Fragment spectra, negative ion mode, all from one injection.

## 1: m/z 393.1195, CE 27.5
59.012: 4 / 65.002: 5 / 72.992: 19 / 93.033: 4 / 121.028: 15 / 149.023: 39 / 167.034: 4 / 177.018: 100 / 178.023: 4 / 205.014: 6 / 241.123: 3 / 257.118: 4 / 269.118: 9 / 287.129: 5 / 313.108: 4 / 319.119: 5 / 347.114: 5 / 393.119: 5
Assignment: Best ion formula, uncertain: C19H21O9-.

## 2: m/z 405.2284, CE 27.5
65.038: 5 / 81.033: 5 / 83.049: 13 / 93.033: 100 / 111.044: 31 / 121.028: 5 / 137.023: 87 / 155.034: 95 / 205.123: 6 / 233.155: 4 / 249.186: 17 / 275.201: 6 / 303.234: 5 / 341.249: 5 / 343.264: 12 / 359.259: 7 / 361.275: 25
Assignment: Likely formula C23H34O6 ([M-H]-, ion C23H33O6-).

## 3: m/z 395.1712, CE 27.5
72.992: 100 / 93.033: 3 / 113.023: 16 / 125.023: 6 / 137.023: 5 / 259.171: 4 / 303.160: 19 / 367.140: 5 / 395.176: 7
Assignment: The ion is C20H27O8-.

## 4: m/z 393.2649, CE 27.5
57.033: 2 / 59.012: 3 / 106.041: 2 / 119.049: 3 / 121.028: 3 / 183.012: 2 / 261.222: 4 = C18H29O- / 287.238: 27 = C20H31O- / 288.243: 2 / 289.217: 30 = C19H29O2- / 290.221: 3 / 303.233: 15 = C20H31O2- loss of C3H6O3 / 311.169: 6 / 313.254: 2 = C22H33O- loss of CH4O4 / 329.249: 5 = C22H33O2- loss of CH2O2 + H2O / 331.265: 2 = C22H35O2- loss of CH2O3 / 349.275: 26 = C22H37O3- loss of CO2 / 393.265: 100 = precursor
Assignment: Likely formula C23H38O5 ([M-H]-, ion C23H37O5-).
Structure candidates for C23H38O5 [M-H]-, most likely first: Norcholic acid, CC(CC(=O)O)C1CCC2C3C(O)CC4CC(O)CCC4(C)C3CC(O)C12C: 41%; CC12CCC(O)CC1CC(O)C1C2CC(O)C2(C)C(CCCC(=O)O)CCC12: 11%; CC(CCC(=O)O)C1CCC2C3C(O)CC4CC(O)CCC4C3CC(O)C12C: 9%; CC(CCC(=O)O)C1CCC2C1C(O)CC1C2C(O)CC2CC(O)CCC21C: 7%; none of these: 32%

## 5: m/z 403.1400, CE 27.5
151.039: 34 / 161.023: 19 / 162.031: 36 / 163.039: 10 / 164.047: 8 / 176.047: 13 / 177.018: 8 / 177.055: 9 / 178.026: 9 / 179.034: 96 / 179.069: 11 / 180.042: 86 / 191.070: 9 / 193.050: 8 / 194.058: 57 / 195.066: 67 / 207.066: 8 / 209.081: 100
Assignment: Likely formula C21H24O8 ([M-H]-, ion C21H23O8-).

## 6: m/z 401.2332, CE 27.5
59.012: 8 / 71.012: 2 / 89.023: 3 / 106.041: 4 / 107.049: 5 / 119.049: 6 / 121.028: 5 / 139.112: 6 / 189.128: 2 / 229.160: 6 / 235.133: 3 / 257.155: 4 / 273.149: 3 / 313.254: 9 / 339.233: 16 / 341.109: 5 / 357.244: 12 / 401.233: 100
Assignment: Likely formula C24H34O5 ([M-H]-, ion C24H33O5-).

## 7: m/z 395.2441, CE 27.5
277.217: 100 = C18H29O2- / 278.221: 5
Assignment: Best ion formula, uncertain: C22H35O6-.

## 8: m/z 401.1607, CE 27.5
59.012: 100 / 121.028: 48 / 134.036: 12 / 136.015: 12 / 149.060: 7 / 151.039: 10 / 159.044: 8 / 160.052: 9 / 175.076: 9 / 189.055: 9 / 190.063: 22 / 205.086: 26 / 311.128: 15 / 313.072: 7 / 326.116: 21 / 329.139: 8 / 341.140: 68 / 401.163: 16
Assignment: Neutral losses: C2H4O2 to 341.140.

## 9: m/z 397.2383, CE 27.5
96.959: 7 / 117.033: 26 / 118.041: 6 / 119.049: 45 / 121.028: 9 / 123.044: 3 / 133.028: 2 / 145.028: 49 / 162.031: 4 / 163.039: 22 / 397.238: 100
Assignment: Likely formula C25H34O4 ([M-H]-, ion C25H33O4-).

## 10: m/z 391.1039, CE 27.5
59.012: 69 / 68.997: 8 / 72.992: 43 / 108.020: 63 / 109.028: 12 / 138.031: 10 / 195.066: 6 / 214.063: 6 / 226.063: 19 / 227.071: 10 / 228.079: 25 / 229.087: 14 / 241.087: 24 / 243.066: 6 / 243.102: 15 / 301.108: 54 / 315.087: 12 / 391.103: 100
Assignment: Fragments with one fitting formula: 138.031 C5H4N3O2-, 108.020 C4H2N3O-.

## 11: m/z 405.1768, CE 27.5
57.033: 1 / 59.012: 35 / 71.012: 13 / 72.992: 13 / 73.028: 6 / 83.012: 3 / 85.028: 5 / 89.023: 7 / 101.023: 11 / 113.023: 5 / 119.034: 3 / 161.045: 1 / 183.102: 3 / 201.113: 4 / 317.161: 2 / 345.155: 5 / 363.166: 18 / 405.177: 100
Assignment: Neutral losses: C2H2O to 363.166, C2H4O2 to 345.155.

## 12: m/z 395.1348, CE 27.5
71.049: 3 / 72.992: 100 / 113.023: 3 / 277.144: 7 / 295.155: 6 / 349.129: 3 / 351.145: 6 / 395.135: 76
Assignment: Best ion formula, uncertain: C19H23O9-.

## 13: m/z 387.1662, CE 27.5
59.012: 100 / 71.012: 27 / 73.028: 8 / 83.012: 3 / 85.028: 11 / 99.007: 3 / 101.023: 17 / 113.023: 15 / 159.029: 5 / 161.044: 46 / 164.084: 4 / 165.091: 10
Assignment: Best ion formula, uncertain: C18H27O9-. The call may need more than this one scan.

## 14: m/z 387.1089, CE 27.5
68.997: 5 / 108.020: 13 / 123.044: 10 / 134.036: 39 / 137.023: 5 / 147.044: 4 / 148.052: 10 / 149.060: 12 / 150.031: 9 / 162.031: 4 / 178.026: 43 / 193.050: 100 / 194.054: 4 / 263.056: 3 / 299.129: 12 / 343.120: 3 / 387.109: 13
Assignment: The ion at 193.050 would be the monomer if this is a proton-bound dimer. Fragments with one fitting formula: 150.031 C6H4N3O2-, 108.020 C4H2N3O-.

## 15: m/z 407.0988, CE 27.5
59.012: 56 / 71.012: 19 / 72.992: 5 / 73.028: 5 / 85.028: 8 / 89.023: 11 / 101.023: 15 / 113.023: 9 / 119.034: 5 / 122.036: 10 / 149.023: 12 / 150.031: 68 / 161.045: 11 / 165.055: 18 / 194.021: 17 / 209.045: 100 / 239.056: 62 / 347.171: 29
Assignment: Fragments with one fitting formula: 150.031 C6H4N3O2-, 122.036 C5H4N3O-.

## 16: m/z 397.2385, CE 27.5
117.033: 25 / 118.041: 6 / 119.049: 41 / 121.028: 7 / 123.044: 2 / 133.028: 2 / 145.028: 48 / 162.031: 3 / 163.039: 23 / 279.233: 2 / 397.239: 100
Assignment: Likely formula C25H34O4 ([M-H]-, ion C25H33O4-).

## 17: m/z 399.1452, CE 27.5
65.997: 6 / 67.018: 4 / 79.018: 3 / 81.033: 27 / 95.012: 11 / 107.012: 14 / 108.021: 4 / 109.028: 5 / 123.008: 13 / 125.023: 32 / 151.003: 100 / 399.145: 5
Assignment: Unassigned.

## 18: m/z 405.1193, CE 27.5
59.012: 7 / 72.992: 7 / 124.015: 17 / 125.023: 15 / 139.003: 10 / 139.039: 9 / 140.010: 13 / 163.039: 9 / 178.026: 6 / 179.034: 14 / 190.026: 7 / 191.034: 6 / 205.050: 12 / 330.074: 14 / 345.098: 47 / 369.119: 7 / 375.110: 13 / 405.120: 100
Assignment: The ion is C20H21O9-.

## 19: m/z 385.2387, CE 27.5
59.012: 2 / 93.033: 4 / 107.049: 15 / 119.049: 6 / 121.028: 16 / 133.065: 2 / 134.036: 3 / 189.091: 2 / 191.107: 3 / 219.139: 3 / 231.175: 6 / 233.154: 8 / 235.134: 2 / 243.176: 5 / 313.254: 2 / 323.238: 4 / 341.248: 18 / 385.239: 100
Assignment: Likely formula C24H34O4 ([M-H]-, ion C24H33O4-).

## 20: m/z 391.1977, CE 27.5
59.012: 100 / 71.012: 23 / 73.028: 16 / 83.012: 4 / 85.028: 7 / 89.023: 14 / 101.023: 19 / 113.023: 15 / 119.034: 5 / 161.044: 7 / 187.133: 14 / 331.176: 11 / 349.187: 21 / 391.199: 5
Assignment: Neutral losses: C2H2O to 349.187, C2H4O2 to 331.176.

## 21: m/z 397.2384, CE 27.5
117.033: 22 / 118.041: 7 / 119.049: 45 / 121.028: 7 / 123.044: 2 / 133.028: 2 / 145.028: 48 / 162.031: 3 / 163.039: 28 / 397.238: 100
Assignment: Likely formula C25H34O4 ([M-H]-, ion C25H33O4-).

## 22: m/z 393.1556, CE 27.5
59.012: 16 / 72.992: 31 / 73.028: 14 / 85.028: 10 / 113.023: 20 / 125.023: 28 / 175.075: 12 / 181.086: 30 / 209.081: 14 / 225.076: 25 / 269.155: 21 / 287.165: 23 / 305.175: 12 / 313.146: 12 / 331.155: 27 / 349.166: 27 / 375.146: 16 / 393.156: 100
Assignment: The ion is C20H25O8-.

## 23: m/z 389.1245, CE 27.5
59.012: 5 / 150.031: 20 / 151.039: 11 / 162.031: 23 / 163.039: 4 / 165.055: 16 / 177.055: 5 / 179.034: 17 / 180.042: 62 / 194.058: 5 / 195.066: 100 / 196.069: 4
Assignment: Likely formula C20H22O8 ([M-H]-, ion C20H21O8-).

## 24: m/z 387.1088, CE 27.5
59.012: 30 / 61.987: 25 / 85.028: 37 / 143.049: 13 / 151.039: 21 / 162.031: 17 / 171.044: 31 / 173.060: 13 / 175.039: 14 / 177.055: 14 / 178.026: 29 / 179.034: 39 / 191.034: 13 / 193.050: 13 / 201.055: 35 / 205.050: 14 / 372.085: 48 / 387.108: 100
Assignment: Not annotated.

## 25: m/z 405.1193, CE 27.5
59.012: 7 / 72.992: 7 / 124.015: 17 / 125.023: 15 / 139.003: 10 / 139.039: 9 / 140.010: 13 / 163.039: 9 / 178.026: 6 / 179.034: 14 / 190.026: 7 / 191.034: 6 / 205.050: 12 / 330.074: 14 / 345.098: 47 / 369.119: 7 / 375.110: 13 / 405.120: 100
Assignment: The ion is C20H21O9-.

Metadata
Source given for the study: Ginkgo biloba
Mass spectrometer: Q Exactive
Title: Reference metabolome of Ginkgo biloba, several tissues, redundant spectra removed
